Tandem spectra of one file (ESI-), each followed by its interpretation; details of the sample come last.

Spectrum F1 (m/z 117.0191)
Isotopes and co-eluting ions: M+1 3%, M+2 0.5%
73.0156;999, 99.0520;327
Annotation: The ion is C4H5O4-. A better scan would help confirm this. Some main peaks are unassigned, so the spectrum may be mixed. RT = 11.7 min Energy setting: 35.

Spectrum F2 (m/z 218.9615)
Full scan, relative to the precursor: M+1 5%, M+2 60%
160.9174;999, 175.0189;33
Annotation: The ion is C8H5Cl2O3-. A better scan would help confirm this. Some main peaks are unassigned, so the spectrum may be mixed. RT = 11.7 min Energy setting: 35.

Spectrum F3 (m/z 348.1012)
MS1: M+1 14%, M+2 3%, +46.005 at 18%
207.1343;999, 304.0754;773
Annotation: Ion formula probably C16H18N3O4S-. A better scan would help confirm this. Some main peaks are unassigned, so the spectrum may be mixed. RT = 11.7 min Energy setting: 35.

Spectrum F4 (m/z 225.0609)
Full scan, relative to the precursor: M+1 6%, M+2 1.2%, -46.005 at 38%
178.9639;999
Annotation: Ion formula probably C7H13O8-. A better scan would help confirm this. Some main peaks are unassigned, so the spectrum may be mixed. RT = 11.8 min Energy setting: 35.

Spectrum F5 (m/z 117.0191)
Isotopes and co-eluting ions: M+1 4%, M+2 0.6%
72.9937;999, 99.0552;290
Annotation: C4H5O4-; most likely C4H6O4 as [M-H]-. No structure assigned. RT = 11.8 min Energy setting: 35.
Assigned peaks: 72.9937 C2HO3-

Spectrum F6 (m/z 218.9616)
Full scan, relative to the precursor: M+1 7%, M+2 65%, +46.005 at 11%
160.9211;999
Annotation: The ion is C8H5Cl2O3-. A better scan would help confirm this. Some main peaks are unassigned, so the spectrum may be mixed. RT = 11.8 min Energy setting: 35.

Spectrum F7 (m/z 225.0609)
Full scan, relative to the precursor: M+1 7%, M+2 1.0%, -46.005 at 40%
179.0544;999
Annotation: Ion formula probably C7H13O8-. A better scan would help confirm this. RT = 11.8 min Energy setting: 35.
Assigned peaks: 179.0544 C6H11O6-

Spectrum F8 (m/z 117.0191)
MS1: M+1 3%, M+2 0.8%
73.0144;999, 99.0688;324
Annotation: Ion formula probably C4H5O4-. Some main peaks are unassigned, so the spectrum may be mixed. RT = 11.8 min Energy setting: 35.

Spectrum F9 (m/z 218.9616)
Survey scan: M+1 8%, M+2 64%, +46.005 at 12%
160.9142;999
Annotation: Ion formula probably C8H5Cl2O3-. Some main peaks are unassigned, so the spectrum may be mixed. RT = 11.8 min Energy setting: 35.

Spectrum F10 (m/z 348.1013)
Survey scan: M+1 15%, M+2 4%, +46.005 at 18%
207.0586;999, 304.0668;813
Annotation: [M-H]- of C16H19N3O4S; a weak lead is Ampicillin, CC1(C)SC2C(NC(=O)C(N)c3ccccc3)C(=O)N2C1C(=O)O or something close to it. A better scan would help confirm this. RT = 11.8 min Energy setting: 35.
Possible structures for C16H19N3O4S [M-H]- (probability): 56% Ampicillin, CC1(C)SC2C(NC(=O)C(N)c3ccccc3)C(=O)N2C1C(=O)O; 6% CC1(C)SC2CN(NC(=O)Cc3ccccc3)C(=O)N2C1C(=O)O; 6% Penicillin T, CC1(C)SC2C(NC(=O)Cc3ccc(N)cc3)C(=O)N2C1C(=O)O; 4% cephradine, CC1=C(C(=O)O)N2C(=O)C(NC(=O)C(N)C3=CCC=CC3)C2SC1; 28% other
Assigned peaks: 207.0586 C10H11N2OS-; 304.0668 C15H14NO4S-

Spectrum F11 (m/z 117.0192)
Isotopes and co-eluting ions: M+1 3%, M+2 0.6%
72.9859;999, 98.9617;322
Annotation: Ion formula probably C4H5O4-. A better scan would help confirm this. Some main peaks are unassigned, so the spectrum may be mixed. RT = 11.8 min Energy setting: 35.

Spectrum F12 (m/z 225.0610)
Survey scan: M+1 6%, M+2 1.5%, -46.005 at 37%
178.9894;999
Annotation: Ion formula probably C7H13O8-. A better scan would help confirm this. Some main peaks are unassigned, so the spectrum may be mixed. RT = 11.8 min Energy setting: 35.

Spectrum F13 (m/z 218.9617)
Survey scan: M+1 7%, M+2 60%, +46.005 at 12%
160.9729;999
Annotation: Ion formula probably C8H5Cl2O3-. Some main peaks are unassigned, so the spectrum may be mixed. RT = 11.8 min Energy setting: 35.

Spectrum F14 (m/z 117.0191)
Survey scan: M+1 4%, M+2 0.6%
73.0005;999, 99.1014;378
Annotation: Ion formula probably C4H5O4-. Some main peaks are unassigned, so the spectrum may be mixed. RT = 11.8 min Energy setting: 35.

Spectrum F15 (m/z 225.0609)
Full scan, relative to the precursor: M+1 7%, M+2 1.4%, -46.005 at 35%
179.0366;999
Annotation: Ion formula probably C7H13O8-. A better scan would help confirm this. Some main peaks are unassigned, so the spectrum may be mixed. RT = 11.8 min Energy setting: 35.

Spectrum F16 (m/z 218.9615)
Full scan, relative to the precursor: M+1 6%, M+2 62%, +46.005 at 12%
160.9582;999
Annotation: Tentatively 2,4-Dichlorophenoxyacetic acid, O=C(O)COc1ccc(Cl)cc1Cl (C8H6Cl2O3, [M-H]-). Class: Benzene and substituted derivatives. RT = 11.9 min Energy setting: 35.
Possible structures for C8H6Cl2O3 [M-H]- (probability): 53% 2,4-Dichlorophenoxyacetic acid, O=C(O)COc1ccc(Cl)cc1Cl; 4% 3,4-dichlorophenoxyacetic acid, O=C(O)COc1ccc(Cl)c(Cl)c1; 43% other
Assigned peaks: 160.9582 C6H3Cl2O-

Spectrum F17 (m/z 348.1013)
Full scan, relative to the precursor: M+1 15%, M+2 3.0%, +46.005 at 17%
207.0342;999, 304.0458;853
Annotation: [M-H]- of C16H19N3O4S; a weak lead is Ampicillin, CC1(C)SC2C(NC(=O)C(N)c3ccccc3)C(=O)N2C1C(=O)O or something close to it. A better scan would help confirm this. RT = 11.9 min Energy setting: 35.
Possible structures for C16H19N3O4S [M-H]- (probability): 56% Ampicillin, CC1(C)SC2C(NC(=O)C(N)c3ccccc3)C(=O)N2C1C(=O)O; 6% CC1(C)SC2CN(NC(=O)Cc3ccccc3)C(=O)N2C1C(=O)O; 6% Penicillin T, CC1(C)SC2C(NC(=O)Cc3ccc(N)cc3)C(=O)N2C1C(=O)O; 4% cephradine, CC1=C(C(=O)O)N2C(=O)C(NC(=O)C(N)C3=CCC=CC3)C2SC1; 28% other

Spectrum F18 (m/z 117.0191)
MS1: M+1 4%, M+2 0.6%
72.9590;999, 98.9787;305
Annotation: Ion formula probably C4H5O4-. A better scan would help confirm this. Some main peaks are unassigned, so the spectrum may be mixed. RT = 11.9 min Energy setting: 35.

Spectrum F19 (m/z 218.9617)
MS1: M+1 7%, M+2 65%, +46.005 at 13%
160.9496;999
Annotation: Ion formula probably C8H5Cl2O3-. Some main peaks are unassigned, so the spectrum may be mixed. RT = 11.9 min Energy setting: 35.

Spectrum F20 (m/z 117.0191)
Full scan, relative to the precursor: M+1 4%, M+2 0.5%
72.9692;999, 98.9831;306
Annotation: Ion formula probably C4H5O4-. A better scan would help confirm this. Some main peaks are unassigned, so the spectrum may be mixed. RT = 11.9 min Energy setting: 35.

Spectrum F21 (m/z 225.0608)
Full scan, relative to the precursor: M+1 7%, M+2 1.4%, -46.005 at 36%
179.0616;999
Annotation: Ion formula probably C7H13O8-. Another ion of the same compound would help confirm this. Some main peaks are unassigned, so the spectrum may be mixed. RT = 11.9 min Energy setting: 35.

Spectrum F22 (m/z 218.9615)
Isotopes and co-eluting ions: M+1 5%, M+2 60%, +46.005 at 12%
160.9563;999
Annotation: [M-H]- of C8H6Cl2O3; a weak lead is 2,4-Dichlorophenoxyacetic acid, O=C(O)COc1ccc(Cl)cc1Cl or something close to it. RT = 11.9 min Energy setting: 35.
Possible structures for C8H6Cl2O3 [M-H]- (probability): 31% 2,4-Dichlorophenoxyacetic acid, O=C(O)COc1ccc(Cl)cc1Cl; 69% other
Assigned peaks: 160.9563 C6H3Cl2O-

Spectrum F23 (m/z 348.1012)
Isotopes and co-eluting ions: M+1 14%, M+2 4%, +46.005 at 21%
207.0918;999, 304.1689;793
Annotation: [M-H]- of C16H19N3O4S; a weak lead is Ampicillin, CC1(C)SC2C(NC(=O)C(N)c3ccccc3)C(=O)N2C1C(=O)O or something close to it. A better scan would help confirm this. RT = 11.9 min Energy setting: 35.
Possible structures for C16H19N3O4S [M-H]- (probability): 56% Ampicillin, CC1(C)SC2C(NC(=O)C(N)c3ccccc3)C(=O)N2C1C(=O)O; 6% CC1(C)SC2CN(NC(=O)Cc3ccccc3)C(=O)N2C1C(=O)O; 6% Penicillin T, CC1(C)SC2C(NC(=O)Cc3ccc(N)cc3)C(=O)N2C1C(=O)O; 4% cephradine, CC1=C(C(=O)O)N2C(=O)C(NC(=O)C(N)C3=CCC=CC3)C2SC1; 28% other
Assigned peaks: 207.0918 C14H11N2-

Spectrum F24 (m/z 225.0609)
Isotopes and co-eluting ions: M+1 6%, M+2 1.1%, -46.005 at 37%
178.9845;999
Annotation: Ion formula probably C7H13O8-. Another ion of the same compound would help confirm this. Some main peaks are unassigned, so the spectrum may be mixed. RT = 11.9 min Energy setting: 35.

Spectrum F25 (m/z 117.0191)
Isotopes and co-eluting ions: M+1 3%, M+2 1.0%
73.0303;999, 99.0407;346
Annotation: C4H5O4-; most likely C4H6O4 as [M-H]-. No structure assigned. RT = 11.9 min Energy setting: 35.
Possible structures for C4H6O4 [M-H]- (probability): 29% Succinic acid, O=C(O)CCC(=O)O; 5% Methylmalonic acid, CC(C(=O)O)C(=O)O; 4% 2-hydroxy-3-oxobutanoic acid, CC(=O)C(O)C(=O)O; 4% 3-Methoxy-3-oxopropanoic acid, COC(=O)CC(=O)O; 58% other
Assigned peaks: 73.0303 C3H5O2-

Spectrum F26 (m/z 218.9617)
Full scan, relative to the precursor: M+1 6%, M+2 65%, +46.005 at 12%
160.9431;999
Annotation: Ion formula probably C8H5Cl2O3-. A better scan would help confirm this. Some main peaks are unassigned, so the spectrum may be mixed. RT = 11.9 min Energy setting: 35.

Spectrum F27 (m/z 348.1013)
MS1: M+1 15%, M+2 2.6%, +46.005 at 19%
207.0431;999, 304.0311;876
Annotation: [M-H]- of C16H19N3O4S; a weak lead is Ampicillin, CC1(C)SC2C(NC(=O)C(N)c3ccccc3)C(=O)N2C1C(=O)O or something close to it. A better scan would help confirm this. RT = 11.9 min Energy setting: 35.
Possible structures for C16H19N3O4S [M-H]- (probability): 56% Ampicillin, CC1(C)SC2C(NC(=O)C(N)c3ccccc3)C(=O)N2C1C(=O)O; 6% CC1(C)SC2CN(NC(=O)Cc3ccccc3)C(=O)N2C1C(=O)O; 6% Penicillin T, CC1(C)SC2C(NC(=O)Cc3ccc(N)cc3)C(=O)N2C1C(=O)O; 4% cephradine, CC1=C(C(=O)O)N2C(=O)C(NC(=O)C(N)C3=CCC=CC3)C2SC1; 28% other

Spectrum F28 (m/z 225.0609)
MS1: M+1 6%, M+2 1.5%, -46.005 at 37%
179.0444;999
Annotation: Ion formula probably C7H13O8-. Another ion of the same compound would help confirm this. Some main peaks are unassigned, so the spectrum may be mixed. RT = 12.0 min Energy setting: 35.

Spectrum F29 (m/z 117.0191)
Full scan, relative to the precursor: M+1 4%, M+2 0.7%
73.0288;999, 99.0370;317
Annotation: C4H5O4-; most likely C4H6O4 as [M-H]-. No structure assigned. RT = 12.0 min Energy setting: 35.
Possible structures for C4H6O4 [M-H]- (probability): 29% Succinic acid, O=C(O)CCC(=O)O; 5% Methylmalonic acid, CC(C(=O)O)C(=O)O; 4% 2-hydroxy-3-oxobutanoic acid, CC(=O)C(O)C(=O)O; 4% 3-Methoxy-3-oxopropanoic acid, COC(=O)CC(=O)O; 58% other
Assigned peaks: 73.0288 C3H5O2-

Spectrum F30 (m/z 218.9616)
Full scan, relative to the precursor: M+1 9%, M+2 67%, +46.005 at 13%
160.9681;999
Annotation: The ion is C8H5Cl2O3-. A better scan would help confirm this. Some main peaks are unassigned, so the spectrum may be mixed. RT = 12.0 min Energy setting: 35.

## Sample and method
Listed for the study as a whole: Jatropha curcas, blank sample
Acquired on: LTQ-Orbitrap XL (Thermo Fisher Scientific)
Run details: dev stage: stage 2; tissue: fruit; isolate: KDRI2022_SE15_JC0002
Dataset: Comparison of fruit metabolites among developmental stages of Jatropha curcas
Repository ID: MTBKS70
